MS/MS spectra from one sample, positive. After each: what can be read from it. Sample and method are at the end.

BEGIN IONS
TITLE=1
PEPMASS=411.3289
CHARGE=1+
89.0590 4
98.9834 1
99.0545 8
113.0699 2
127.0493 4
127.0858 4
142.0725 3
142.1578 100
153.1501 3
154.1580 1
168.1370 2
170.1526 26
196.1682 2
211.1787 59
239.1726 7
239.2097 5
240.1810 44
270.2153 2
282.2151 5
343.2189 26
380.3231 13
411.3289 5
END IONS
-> By mass alone: 170.1526 C10H20NO+, 142.1578 C9H20N+, 99.0545 C4H7N2O+. Formula candidates: C22H43N4O3+ (92% of fragment height). Retention 5.4 min.

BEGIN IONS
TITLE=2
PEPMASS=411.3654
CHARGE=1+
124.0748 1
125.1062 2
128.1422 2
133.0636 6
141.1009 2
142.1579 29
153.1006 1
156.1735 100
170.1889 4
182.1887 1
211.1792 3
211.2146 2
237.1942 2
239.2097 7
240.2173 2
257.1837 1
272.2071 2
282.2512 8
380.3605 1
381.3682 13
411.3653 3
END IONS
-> By mass alone: 156.1735 C10H22N+, 142.1579 C9H20N+. Formula candidates: C23H47N4O2+ (94% of fragment height). Retention 6.4 min.

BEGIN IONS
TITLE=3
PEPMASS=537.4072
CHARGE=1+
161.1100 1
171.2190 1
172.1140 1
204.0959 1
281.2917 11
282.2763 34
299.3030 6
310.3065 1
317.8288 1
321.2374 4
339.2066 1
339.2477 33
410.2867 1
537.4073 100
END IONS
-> Best ion formula, uncertain: C30H58NaO6+. Retention 7.2 min.

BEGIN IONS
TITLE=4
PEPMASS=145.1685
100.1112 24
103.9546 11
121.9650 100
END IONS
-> Best ion formula, uncertain: C8H21N2+. Much of the strong signal is not assigned to this ion. Retention 9.7 min.

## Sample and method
Species: Homo sapiens
Instrument: Q Exactive
Material: tooth powder
Clinical group: no disease reported
Method: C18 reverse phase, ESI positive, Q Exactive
Extract: methanol-water (1:1)
Data set: phase2 1000 teeth
